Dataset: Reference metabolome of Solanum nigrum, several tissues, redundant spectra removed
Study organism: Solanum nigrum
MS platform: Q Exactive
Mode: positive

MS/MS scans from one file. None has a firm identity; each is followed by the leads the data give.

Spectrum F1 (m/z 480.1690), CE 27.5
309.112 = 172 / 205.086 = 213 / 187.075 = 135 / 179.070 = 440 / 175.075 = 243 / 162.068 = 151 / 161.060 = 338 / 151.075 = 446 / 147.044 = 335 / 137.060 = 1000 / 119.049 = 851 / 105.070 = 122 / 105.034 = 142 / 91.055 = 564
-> Best ion formula, uncertain: C23H30NO8S+. Confidence 0.79.
Peak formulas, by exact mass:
- m/z 309.112 C19H17O4+
- m/z 205.086 C12H13O3+
- m/z 187.075 C12H11O2+
- m/z 179.070 C10H11O3+
- m/z 175.075 C11H11O2+
- m/z 162.068 C10H10O2+•
- m/z 161.060 C10H9O2+
- m/z 151.075 C9H11O2+
- m/z 147.044 C9H7O2+
- m/z 137.060 C8H9O2+
- m/z 119.049 C8H7O+
- m/z 105.070 C8H9+
- m/z 105.034 C7H5O+
- m/z 91.055 C7H7+

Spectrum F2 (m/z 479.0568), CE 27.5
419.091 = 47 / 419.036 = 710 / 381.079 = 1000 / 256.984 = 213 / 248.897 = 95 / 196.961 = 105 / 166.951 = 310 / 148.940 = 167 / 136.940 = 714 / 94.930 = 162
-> Reads as inorganic or metal-containing ion. Confidence 0.80.

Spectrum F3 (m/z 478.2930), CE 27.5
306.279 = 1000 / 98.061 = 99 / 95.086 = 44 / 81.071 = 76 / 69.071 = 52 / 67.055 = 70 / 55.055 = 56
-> [M+H]+ of C23H44NO7P; probably GP-NAE 18:2, CCCCCC=CCC=CCCCCCCCC(=O)NCCOP(=O)(O)OCC(O)CO or a near isomer. Confidence 0.74.
Peak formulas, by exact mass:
- m/z 306.279 C20H36NO+
- m/z 98.061 C5H8NO+
- m/z 95.086 C7H11+
- m/z 81.071 C6H9+
- m/z 69.071 C5H9+
- m/z 67.055 C5H7+
- m/z 55.055 C4H7+
Ranked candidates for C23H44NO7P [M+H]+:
- GP-NAE 18:2, CCCCCC=CCC=CCCCCCCCC(=O)NCCOP(=O)(O)OCC(O)CO, p=74%
- none of these, p=26%

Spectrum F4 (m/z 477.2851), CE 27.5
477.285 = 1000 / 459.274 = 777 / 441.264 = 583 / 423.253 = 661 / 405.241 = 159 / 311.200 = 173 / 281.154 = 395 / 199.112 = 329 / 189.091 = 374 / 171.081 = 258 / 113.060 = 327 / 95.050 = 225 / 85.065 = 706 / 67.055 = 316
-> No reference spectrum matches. No formula scored well. Losses from the precursor: 2 H2O to 441.264, 3 H2O to 423.253. Small ions: 113.060 C6H9O2+, 95.050 C6H7O+, 85.065 C5H9O+.

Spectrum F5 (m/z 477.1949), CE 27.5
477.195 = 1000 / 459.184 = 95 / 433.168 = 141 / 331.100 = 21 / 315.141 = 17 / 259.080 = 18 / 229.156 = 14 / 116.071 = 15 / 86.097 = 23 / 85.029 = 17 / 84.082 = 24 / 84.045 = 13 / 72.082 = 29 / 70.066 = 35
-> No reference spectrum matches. No formula scored well. Small ions: 116.071 C5H10NO2+, 85.029 C4H5O2+.

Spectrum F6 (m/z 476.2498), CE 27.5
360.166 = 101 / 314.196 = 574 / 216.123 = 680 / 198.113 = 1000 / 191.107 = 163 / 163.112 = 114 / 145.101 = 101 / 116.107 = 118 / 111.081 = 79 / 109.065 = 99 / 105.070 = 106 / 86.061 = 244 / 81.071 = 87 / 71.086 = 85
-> Best ion formula, uncertain: C22H38NO10+. Confidence 0.81.
Peak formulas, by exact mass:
- m/z 360.166 C16H26NO8+
- m/z 314.196 C16H28NO5+
- m/z 216.123 C10H18NO4+
- m/z 198.113 C10H16NO3+
- m/z 191.107 C12H15O2+
- m/z 163.112 C11H15O+
- m/z 145.101 C11H13+
- m/z 116.107 C6H14NO+
- m/z 111.081 C7H11O+
- m/z 109.065 C7H9O+
- m/z 105.070 C8H9+
- m/z 86.061 C4H8NO+
- m/z 81.071 C6H9+
- m/z 71.086 C5H11+

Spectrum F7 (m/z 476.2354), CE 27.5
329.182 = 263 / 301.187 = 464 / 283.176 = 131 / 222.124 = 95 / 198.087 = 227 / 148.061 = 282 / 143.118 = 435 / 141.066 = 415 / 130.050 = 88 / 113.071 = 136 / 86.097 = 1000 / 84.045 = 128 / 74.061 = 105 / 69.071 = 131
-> Best ion formula, uncertain: C19H34N5O9+. Confidence 0.57.
Peak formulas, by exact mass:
- m/z 301.187 C13H25N4O4+
- m/z 222.124 C11H16N3O2+
- m/z 198.087 C8H12N3O3+
- m/z 148.061 C5H10NO4+
- m/z 143.118 C7H15N2O+
- m/z 141.066 C6H9N2O2+
- m/z 130.050 C5H8NO3+
- m/z 113.071 C5H9N2O+
- m/z 86.097 C5H12N+
- m/z 84.045 C4H6NO+
- m/z 74.061 C3H8NO+
- m/z 69.071 C5H9+

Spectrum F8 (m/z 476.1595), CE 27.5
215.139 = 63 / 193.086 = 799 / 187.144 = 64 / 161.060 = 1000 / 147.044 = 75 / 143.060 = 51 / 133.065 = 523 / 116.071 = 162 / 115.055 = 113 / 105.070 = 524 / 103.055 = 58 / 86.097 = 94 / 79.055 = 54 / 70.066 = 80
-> Best ion formula, uncertain: C20H30NO10S+. Confidence 0.51.
Peak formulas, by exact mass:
- m/z 193.086 C11H13O3+
- m/z 161.060 C10H9O2+
- m/z 147.044 C9H7O2+
- m/z 133.065 C9H9O+
- m/z 116.071 C5H10NO2+
- m/z 115.055 C9H7+
- m/z 105.070 C8H9+
- m/z 103.055 C8H7+
- m/z 86.097 C5H12N+
- m/z 79.055 C6H7+
- m/z 70.066 C4H8N+

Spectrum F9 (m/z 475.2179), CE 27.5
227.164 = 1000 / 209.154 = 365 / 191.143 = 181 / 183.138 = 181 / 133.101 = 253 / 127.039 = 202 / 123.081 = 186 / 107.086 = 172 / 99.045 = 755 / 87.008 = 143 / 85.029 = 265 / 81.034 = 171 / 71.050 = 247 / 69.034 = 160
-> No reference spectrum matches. No formula scored well. Small ions: 133.101 C10H13+, 127.039 C6H7O3+, 123.081 C8H11O+, 107.086 C8H11+, 99.045 C5H7O2+, 87.008 C3H3O3+, 85.029 C4H5O2+, 81.034 C5H5O+.

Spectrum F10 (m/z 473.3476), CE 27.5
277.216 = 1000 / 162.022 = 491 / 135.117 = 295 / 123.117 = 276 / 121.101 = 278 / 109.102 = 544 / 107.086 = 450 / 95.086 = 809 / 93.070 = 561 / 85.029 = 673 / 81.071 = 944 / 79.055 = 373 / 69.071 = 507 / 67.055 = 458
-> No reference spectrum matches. Candidate ion formulas, none certain: C26H49O7+ (score 0.62, explains 69%). Top candidate: [M+H]+ of C26H48O7. If C26H49O7+: fragment formulas: 135.117 C10H15+, 123.117 C9H15+, 121.101 C9H13+, 109.102 C8H13+, 107.086 C8H11+, 95.086 C7H11+, 93.070 C7H9+, 85.029 C4H5O2+, 81.071 C6H9+, 79.055 C6H7+, 69.071 C5H9+, 67.055 C5H7+.

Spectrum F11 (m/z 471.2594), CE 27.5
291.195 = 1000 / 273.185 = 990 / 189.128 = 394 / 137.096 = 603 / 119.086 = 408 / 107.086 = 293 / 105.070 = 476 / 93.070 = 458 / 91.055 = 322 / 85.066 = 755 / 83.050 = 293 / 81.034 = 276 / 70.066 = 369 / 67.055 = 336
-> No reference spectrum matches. No formula scored well. Small ions: 137.096 C9H13O+, 119.086 C9H11+, 107.086 C8H11+, 105.070 C8H9+, 93.070 C7H9+, 91.055 C7H7+, 85.066 C5H9O+, 83.050 C5H7O+, 81.034 C5H5O+, 70.066 C4H8N+, 67.055 C5H7+.

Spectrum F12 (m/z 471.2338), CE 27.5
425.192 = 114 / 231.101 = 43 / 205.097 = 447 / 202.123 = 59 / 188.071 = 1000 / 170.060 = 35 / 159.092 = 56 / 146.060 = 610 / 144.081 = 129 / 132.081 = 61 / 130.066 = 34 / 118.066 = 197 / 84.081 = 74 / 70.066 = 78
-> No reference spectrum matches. Candidate ion formulas, none certain: C22H35N2O9+ (score 0.64, explains 85%). If C22H35N2O9+: fragments: 425.192 C20H29N2O8+, 205.097 C11H13N2O2+, 202.123 C13H16NO+, 188.071 C11H10NO2+, 159.092 C10H11N2+, 146.060 C9H8NO+, 144.081 C10H10N+, 132.081 C9H10N+, 118.066 C8H8N+, 84.081 C5H10N+, 70.066 C4H8N+. Losses from the precursor: C2H6O to 425.192.

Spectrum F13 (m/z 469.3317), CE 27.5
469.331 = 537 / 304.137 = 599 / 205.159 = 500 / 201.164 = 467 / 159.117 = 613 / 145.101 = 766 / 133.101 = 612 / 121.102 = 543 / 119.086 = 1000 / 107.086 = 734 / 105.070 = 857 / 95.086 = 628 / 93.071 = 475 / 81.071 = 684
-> C30H45O4+; most likely C30H44O4 as [M+H]+. No structure assigned. Confidence 0.78.
Peak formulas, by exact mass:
- m/z 469.331 C30H45O4+ (precursor)
- m/z 205.159 C14H21O+
- m/z 201.164 C15H21+
- m/z 159.117 C12H15+
- m/z 145.101 C11H13+
- m/z 133.101 C10H13+
- m/z 121.102 C9H13+
- m/z 119.086 C9H11+
- m/z 107.086 C8H11+
- m/z 105.070 C8H9+
- m/z 95.086 C7H11+
- m/z 93.071 C7H9+
- m/z 81.071 C6H9+
Ranked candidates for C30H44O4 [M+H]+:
- CC1(C(=O)O)CCC2(C)CCC3(C)C(=C2C1)CC(=O)C1C2(C)CCC(=O)C(C)(C)C2CCC13C, p=8%
- CC1(C)CCC23CCC4(C)C(CCC5C6(C)CC(=O)C(=O)C(C)(C)C6CCC54C)C2C1OC3=O, p=3%
- none of these, p=89%

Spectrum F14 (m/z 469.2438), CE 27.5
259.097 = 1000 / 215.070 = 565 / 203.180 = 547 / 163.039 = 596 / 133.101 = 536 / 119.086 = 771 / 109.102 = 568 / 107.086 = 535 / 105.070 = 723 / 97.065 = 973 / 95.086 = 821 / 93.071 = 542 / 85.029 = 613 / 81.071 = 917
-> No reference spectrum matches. Candidate ion formulas, none certain: C24H37O9+ (score 0.91, explains 89%); C25H33N4O5+ (score 0.08, explains 96%). If C24H37O9+: main product ions: 215.070 C13H11O3+, 203.180 C15H23+, 163.039 C9H7O3+, 133.101 C10H13+, 119.086 C9H11+, 109.102 C8H13+, 107.086 C8H11+, 105.070 C8H9+, 97.065 C6H9O+, 95.086 C7H11+, 93.071 C7H9+, 85.029 C4H5O2+, 81.071 C6H9+.

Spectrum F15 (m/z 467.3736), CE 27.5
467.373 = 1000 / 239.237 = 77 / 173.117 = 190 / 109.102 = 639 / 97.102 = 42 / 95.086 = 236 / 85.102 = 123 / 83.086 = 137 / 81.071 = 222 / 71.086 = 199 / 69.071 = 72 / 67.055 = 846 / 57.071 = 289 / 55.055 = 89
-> Best ion formula, uncertain: C28H51O5+. Confidence 0.81.
Peak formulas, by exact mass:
- m/z 467.373 C28H51O5+ (precursor)
- m/z 239.237 C16H31O+
- m/z 173.117 C9H17O3+
- m/z 109.102 C8H13+
- m/z 97.102 C7H13+
- m/z 95.086 C7H11+
- m/z 85.102 C6H13+
- m/z 83.086 C6H11+
- m/z 81.071 C6H9+
- m/z 71.086 C5H11+
- m/z 69.071 C5H9+
- m/z 67.055 C5H7+
- m/z 57.071 C4H9+
- m/z 55.055 C4H7+

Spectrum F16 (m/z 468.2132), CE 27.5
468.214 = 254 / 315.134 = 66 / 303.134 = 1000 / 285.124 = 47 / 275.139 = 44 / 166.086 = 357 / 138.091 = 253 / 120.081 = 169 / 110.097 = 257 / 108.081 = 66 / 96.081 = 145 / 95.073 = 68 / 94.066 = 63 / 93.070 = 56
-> C25H30N3O6+; most likely C25H29N3O6 as [M+H]+. No structure assigned. Confidence 0.72.
Peak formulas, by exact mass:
- m/z 468.214 C25H30N3O6+ (precursor)
- m/z 315.134 C17H19N2O4+
- m/z 303.134 C16H19N2O4+
- m/z 285.124 C16H17N2O3+
- m/z 166.086 C9H12NO2+
- m/z 138.091 C8H12NO+
- m/z 120.081 C8H10N+
- m/z 110.097 C7H12N+
- m/z 108.081 C7H10N+
- m/z 96.081 C6H10N+
- m/z 94.066 C6H8N+
- m/z 93.070 C7H9+

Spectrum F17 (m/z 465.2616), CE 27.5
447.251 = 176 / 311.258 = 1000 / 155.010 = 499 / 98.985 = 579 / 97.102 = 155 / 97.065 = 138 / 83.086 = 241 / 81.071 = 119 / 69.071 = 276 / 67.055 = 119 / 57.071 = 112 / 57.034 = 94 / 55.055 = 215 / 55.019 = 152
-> Likely the lipid LPG 16:1 (C22H43O9P, [M+H-H2O]+). Confidence 0.70.
Peak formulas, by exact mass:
- m/z 447.251 C22H40O7P+ loss of H2O
- m/z 311.258 C19H35O3+
- m/z 155.010 C3H8O5P+
- m/z 98.985 H4O4P+
- m/z 97.102 C7H13+
- m/z 97.065 C6H9O+
- m/z 83.086 C6H11+
- m/z 81.071 C6H9+
- m/z 69.071 C5H9+
- m/z 67.055 C5H7+
- m/z 57.071 C4H9+
- m/z 57.034 C3H5O+
- m/z 55.055 C4H7+
- m/z 55.019 C3H3O+

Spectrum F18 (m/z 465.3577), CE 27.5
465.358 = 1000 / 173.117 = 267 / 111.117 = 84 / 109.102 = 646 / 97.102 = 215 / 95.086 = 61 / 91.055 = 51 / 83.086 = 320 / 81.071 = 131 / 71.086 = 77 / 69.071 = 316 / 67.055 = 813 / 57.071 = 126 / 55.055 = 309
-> Best ion formula, uncertain: C28H49O5+. Confidence 0.81.
Peak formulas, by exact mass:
- m/z 465.358 C28H49O5+ (precursor)
- m/z 173.117 C9H17O3+
- m/z 111.117 C8H15+
- m/z 109.102 C8H13+
- m/z 97.102 C7H13+
- m/z 95.086 C7H11+
- m/z 91.055 C7H7+
- m/z 83.086 C6H11+
- m/z 81.071 C6H9+
- m/z 71.086 C5H11+
- m/z 69.071 C5H9+
- m/z 67.055 C5H7+
- m/z 57.071 C4H9+
- m/z 55.055 C4H7+

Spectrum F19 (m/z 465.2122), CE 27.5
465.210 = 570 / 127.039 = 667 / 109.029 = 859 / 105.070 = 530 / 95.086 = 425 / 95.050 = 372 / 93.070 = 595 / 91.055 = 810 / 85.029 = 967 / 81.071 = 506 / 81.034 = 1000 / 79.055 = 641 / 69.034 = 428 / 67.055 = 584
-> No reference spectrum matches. Candidate ion formulas, none certain: C24H33O9+ (score 0.79, explains 90%). Top candidate: [M+H]+ of C24H32O9. If C24H33O9+: assigned ions: 127.039 C6H7O3+, 109.029 C6H5O2+, 105.070 C8H9+, 95.086 C7H11+, 95.050 C6H7O+, 93.070 C7H9+, 91.055 C7H7+, 85.029 C4H5O2+, 81.071 C6H9+, 81.034 C5H5O+, 79.055 C6H7+, 69.034 C4H5O+, 67.055 C5H7+.

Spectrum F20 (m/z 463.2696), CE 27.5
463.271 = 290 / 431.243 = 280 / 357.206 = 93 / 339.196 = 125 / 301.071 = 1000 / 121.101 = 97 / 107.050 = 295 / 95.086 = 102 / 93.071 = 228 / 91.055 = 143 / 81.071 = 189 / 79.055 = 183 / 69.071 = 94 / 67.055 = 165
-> Best ion formula, uncertain: C26H39O7+. Confidence 0.59.
Peak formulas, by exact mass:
- m/z 463.271 C26H39O7+ (precursor)
- m/z 431.243 C25H35O6+ loss of CH4O
- m/z 121.101 C9H13+
- m/z 107.050 C7H7O+
- m/z 95.086 C7H11+
- m/z 93.071 C7H9+
- m/z 91.055 C7H7+
- m/z 81.071 C6H9+
- m/z 79.055 C6H7+
- m/z 69.071 C5H9+
- m/z 67.055 C5H7+

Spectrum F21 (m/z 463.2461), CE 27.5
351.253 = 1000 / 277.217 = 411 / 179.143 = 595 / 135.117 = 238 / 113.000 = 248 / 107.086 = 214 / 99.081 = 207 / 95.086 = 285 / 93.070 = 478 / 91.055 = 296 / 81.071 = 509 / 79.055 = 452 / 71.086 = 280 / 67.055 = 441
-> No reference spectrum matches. Candidate ion formulas, none certain: C22H40O8P+ (score 0.52, explains 85%). Top candidate: [M+H]+ of C22H39O8P. If C22H40O8P+: fragments: 351.253 C21H35O4+, 277.217 C18H29O2+, 179.143 C12H19O+, 135.117 C10H15+, 113.000 CH6O4P+, 107.086 C8H11+, 99.081 C6H11O+, 95.086 C7H11+, 93.070 C7H9+, 91.055 C7H7+, 81.071 C6H9+, 79.055 C6H7+, 71.086 C5H11+, 67.055 C5H7+.

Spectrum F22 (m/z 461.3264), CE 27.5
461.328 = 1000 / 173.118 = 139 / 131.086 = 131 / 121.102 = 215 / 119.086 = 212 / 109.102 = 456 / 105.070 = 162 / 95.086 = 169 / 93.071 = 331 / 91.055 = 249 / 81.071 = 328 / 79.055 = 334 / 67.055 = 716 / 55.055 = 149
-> Best ion formula, uncertain: C28H45O5+.
Peak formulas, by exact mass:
- m/z 461.328 C28H45O5+ (precursor)
- m/z 173.118 C9H17O3+
- m/z 131.086 C10H11+
- m/z 121.102 C9H13+
- m/z 119.086 C9H11+
- m/z 109.102 C8H13+
- m/z 105.070 C8H9+
- m/z 95.086 C7H11+
- m/z 93.071 C7H9+
- m/z 91.055 C7H7+
- m/z 81.071 C6H9+
- m/z 79.055 C6H7+
- m/z 67.055 C5H7+
- m/z 55.055 C4H7+

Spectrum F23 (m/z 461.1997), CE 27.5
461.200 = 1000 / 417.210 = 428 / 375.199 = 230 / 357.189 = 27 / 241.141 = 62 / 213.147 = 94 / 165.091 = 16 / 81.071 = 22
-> Best ion formula, uncertain: C19H34NaO11+. Confidence 0.67.
Peak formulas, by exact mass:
- m/z 461.200 C19H34NaO11+ (precursor)
- m/z 417.210 C18H34NaO9+ loss of CO2
- m/z 375.199 C16H32NaO8+ loss of C3H2O3
- m/z 357.189 C16H30NaO7+
- m/z 241.141 C11H22NaO4+
- m/z 213.147 C10H22NaO3+
- m/z 81.071 C6H9+

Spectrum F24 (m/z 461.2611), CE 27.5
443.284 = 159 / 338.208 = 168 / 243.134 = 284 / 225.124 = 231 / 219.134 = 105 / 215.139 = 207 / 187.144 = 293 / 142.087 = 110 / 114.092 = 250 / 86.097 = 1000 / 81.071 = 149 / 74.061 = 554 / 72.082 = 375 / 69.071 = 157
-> Best ion formula, uncertain: C20H37N4O8+. Confidence 0.59.
Peak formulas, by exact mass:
- m/z 338.208 C17H28N3O4+
- m/z 243.134 C11H19N2O4+
- m/z 225.124 C11H17N2O3+
- m/z 219.134 C9H19N2O4+
- m/z 215.139 C10H19N2O3+
- m/z 187.144 C9H19N2O2+
- m/z 142.087 C7H12NO2+
- m/z 114.092 C6H12NO+
- m/z 86.097 C5H12N+
- m/z 81.071 C6H9+
- m/z 74.061 C3H8NO+
- m/z 72.082 C4H10N+
- m/z 69.071 C5H9+

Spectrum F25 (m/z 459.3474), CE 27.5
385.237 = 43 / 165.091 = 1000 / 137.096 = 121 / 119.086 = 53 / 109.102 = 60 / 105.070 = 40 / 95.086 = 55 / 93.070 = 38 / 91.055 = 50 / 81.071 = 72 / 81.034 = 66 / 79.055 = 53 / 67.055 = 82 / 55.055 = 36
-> C29H47O4+; most likely C29H46O4 as [M+H]+. No structure assigned. Class: Prenol lipids. Confidence 0.83.
Peak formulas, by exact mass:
- m/z 165.091 C10H13O2+
- m/z 137.096 C9H13O+
- m/z 119.086 C9H11+
- m/z 109.102 C8H13+
- m/z 105.070 C8H9+
- m/z 95.086 C7H11+
- m/z 91.055 C7H7+
- m/z 81.071 C6H9+
- m/z 81.034 C5H5O+
- m/z 79.055 C6H7+
- m/z 67.055 C5H7+

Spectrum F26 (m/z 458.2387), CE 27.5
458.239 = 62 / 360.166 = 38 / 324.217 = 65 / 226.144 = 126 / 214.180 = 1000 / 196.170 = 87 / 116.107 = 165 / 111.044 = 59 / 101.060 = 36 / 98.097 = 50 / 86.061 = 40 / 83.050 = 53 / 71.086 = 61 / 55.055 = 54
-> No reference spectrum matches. Candidate ion formulas, none certain: C22H36NO9+ (score 0.74, explains 91%). If C22H36NO9+: fragments: 324.217 C18H30NO4+, 226.144 C12H20NO3+, 214.180 C12H24NO2+, 196.170 C12H22NO+, 111.044 C6H7O2+, 83.050 C5H7O+, 71.086 C5H11+, 55.055 C4H7+.

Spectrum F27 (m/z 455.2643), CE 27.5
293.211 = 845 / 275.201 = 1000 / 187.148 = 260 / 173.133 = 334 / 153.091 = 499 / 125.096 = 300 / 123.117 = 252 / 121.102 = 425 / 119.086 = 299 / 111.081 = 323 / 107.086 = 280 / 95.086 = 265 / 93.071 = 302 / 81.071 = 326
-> C24H39O8+; most likely C24H38O8 as [M+H]+. No structure assigned. Confidence 0.71.
Peak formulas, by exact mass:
- m/z 293.211 C18H29O3+
- m/z 275.201 C18H27O2+
- m/z 187.148 C14H19+
- m/z 173.133 C13H17+
- m/z 153.091 C9H13O2+
- m/z 125.096 C8H13O+
- m/z 123.117 C9H15+
- m/z 121.102 C9H13+
- m/z 119.086 C9H11+
- m/z 111.081 C7H11O+
- m/z 107.086 C8H11+
- m/z 95.086 C7H11+
- m/z 93.071 C7H9+
- m/z 81.071 C6H9+

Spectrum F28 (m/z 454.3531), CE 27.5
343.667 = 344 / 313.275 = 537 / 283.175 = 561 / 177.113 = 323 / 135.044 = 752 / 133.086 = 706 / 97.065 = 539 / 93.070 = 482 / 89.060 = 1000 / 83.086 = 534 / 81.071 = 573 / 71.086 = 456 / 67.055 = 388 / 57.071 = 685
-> Best ion formula, uncertain: C26H48NO5+. Confidence 0.83.
Peak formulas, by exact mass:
- m/z 313.275 C19H37O3+
- m/z 135.044 C8H7O2+
- m/z 97.065 C6H9O+
- m/z 93.070 C7H9+
- m/z 83.086 C6H11+
- m/z 81.071 C6H9+
- m/z 71.086 C5H11+
- m/z 67.055 C5H7+
- m/z 57.071 C4H9+

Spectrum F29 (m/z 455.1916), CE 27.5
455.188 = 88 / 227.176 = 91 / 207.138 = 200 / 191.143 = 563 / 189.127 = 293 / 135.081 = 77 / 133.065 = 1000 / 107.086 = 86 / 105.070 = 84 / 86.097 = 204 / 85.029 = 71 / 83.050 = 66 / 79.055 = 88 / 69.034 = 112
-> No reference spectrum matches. No formula scored well. Small ions: 135.081 C9H11O+, 107.086 C8H11+, 105.070 C8H9+, 86.097 C5H12N+, 85.029 C4H5O2+, 83.050 C5H7O+, 79.055 C6H7+.
